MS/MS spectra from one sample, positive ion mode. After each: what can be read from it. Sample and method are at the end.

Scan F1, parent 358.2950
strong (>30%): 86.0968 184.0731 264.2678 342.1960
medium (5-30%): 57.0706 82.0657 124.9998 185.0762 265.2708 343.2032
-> Not annotated. tR 12.1 min.

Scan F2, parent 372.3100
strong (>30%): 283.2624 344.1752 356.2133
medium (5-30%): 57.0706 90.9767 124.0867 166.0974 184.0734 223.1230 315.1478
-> Best ion formula, uncertain: C21H42NO4+. This scan alone may not settle the call. tR 12.1 min.

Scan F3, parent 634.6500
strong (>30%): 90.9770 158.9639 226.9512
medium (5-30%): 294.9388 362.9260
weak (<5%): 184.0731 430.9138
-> Reads as inorganic or metal-containing ion. (p = 0.80). tR 12.1 min.

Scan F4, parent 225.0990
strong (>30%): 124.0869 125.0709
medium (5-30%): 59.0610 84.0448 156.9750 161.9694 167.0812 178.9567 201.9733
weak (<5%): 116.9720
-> Reads as inorganic or metal-containing ion. This scan alone may not settle the call. (p = 0.78). tR 12.1 min.

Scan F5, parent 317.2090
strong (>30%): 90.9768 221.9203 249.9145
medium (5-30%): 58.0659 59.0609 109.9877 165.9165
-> Unknown. tR 12.1 min.

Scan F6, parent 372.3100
strong (>30%): 283.2627 [C18H35O2+ (loss of C3H7NO2)] 356.2117
medium (5-30%): 57.0706 [C4H9+] 71.0859 [C5H11+] 95.0860 [C7H11+] 124.0873 236.9283 344.1753 357.2156
weak (<5%): 90.9772
-> Best ion formula, uncertain: C21H42NO4+. This scan alone may not settle the call. (p = 0.80). tR 12.1 min.

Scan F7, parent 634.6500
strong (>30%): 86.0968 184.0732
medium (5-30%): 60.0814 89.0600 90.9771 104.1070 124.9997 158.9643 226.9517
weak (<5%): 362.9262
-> Reads as inorganic or metal-containing ion. This scan alone may not settle the call. (p = 0.78). tR 12.1 min.

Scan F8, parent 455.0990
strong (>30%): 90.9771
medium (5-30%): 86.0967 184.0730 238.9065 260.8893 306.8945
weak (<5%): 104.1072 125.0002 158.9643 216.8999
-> Reads as inorganic or metal-containing ion. (p = 0.80). tR 12.1 min.

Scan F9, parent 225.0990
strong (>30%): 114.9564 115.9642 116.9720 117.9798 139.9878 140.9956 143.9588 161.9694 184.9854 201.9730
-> Reads as inorganic or metal-containing ion. (p = 0.80). tR 12.1 min.

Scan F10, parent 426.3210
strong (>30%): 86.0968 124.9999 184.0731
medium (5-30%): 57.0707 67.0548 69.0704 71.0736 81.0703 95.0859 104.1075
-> No confident match or formula. tR 12.1 min.

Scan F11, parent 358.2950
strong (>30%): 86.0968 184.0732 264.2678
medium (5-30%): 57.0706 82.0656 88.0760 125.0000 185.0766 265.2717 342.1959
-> No annotation. tR 12.1 min.

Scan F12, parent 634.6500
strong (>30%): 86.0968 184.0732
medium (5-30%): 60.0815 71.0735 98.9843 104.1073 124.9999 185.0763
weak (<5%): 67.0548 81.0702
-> Reads as inorganic or metal-containing ion. This scan alone may not settle the call. (p = 0.78). tR 12.1 min.

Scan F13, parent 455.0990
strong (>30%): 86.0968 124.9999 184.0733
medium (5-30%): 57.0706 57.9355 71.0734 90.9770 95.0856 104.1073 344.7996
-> Reads as inorganic or metal-containing ion. This scan alone may not settle the call. (p = 0.78). tR 12.1 min.

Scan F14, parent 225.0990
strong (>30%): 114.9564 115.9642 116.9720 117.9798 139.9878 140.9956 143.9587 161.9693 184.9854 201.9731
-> Reads as inorganic or metal-containing ion. (p = 0.80). tR 12.1 min.

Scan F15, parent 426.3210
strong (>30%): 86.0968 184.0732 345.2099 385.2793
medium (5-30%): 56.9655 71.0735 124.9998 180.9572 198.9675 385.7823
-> No annotation. tR 12.1 min.

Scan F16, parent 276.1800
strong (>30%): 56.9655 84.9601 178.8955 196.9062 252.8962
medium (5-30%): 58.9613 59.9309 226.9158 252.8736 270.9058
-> Reads as inorganic or metal-containing ion. (p = 0.80). tR 12.1 min.

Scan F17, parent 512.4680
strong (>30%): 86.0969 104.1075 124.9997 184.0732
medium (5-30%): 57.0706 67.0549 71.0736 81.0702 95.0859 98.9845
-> No annotation. tR 12.1 min.

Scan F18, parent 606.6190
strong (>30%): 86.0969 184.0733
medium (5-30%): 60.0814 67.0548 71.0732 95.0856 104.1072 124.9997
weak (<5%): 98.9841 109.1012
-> Unknown. tR 12.1 min.

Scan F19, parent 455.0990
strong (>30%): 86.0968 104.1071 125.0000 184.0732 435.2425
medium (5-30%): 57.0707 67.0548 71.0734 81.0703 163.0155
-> Reads as inorganic or metal-containing ion. This scan alone may not settle the call. (p = 0.78). tR 12.1 min.

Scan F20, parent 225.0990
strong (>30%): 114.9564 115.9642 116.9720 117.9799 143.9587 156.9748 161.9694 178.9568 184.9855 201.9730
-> Reads as inorganic or metal-containing ion. (p = 0.80). tR 12.2 min.

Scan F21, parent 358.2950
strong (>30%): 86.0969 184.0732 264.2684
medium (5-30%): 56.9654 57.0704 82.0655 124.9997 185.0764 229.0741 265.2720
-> Unknown. tR 12.2 min.

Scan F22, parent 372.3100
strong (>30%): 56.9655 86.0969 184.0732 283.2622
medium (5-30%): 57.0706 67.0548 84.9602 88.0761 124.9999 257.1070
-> No confident match or formula. tR 12.2 min.

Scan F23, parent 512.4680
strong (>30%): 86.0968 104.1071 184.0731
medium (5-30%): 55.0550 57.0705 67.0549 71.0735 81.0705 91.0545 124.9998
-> No confident match or formula. tR 12.2 min.

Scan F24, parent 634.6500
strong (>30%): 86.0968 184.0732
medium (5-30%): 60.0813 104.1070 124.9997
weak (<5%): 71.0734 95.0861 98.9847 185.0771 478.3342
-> Reads as inorganic or metal-containing ion. This scan alone may not settle the call. (p = 0.78). tR 12.2 min.

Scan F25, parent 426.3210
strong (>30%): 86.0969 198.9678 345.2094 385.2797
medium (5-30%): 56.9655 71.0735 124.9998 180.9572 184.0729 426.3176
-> No annotation. tR 12.2 min.

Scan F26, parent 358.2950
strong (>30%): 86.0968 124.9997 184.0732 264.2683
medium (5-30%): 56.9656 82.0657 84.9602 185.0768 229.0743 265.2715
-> Not annotated. tR 12.2 min.

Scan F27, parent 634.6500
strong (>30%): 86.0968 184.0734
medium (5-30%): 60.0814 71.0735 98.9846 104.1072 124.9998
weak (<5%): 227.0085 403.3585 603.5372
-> Reads as inorganic or metal-containing ion. This scan alone may not settle the call. (p = 0.78). tR 12.2 min.

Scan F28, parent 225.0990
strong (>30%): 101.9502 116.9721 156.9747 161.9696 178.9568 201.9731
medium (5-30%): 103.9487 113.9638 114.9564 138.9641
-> Reads as inorganic or metal-containing ion. (p = 0.80). tR 12.2 min.

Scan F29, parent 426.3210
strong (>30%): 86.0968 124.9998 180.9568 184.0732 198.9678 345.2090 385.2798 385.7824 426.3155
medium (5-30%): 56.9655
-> Not annotated. tR 12.2 min.

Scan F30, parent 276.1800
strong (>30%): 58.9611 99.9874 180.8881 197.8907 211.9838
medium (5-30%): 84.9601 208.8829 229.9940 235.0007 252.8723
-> Reads as inorganic or metal-containing ion. (p = 0.80). tR 12.2 min.

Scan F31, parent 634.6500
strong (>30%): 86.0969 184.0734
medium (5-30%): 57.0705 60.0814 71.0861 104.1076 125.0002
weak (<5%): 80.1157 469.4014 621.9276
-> Reads as inorganic or metal-containing ion. This scan alone may not settle the call. (p = 0.78). tR 12.2 min.

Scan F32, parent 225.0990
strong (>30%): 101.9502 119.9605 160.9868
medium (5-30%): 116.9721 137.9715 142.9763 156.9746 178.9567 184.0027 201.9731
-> Reads as inorganic or metal-containing ion. (p = 0.80). tR 12.2 min.

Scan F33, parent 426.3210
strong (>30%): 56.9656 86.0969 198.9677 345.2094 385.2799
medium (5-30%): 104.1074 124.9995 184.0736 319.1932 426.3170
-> Unknown. tR 12.2 min.

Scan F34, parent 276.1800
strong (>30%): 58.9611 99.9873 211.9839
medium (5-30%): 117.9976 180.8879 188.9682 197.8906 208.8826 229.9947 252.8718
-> Reads as inorganic or metal-containing ion. (p = 0.80). tR 12.2 min.

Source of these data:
MS platform: Q Exactive
Run type: blank
Method: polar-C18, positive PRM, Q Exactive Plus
Study: Massive UTEP BB Pos PRM 04192019
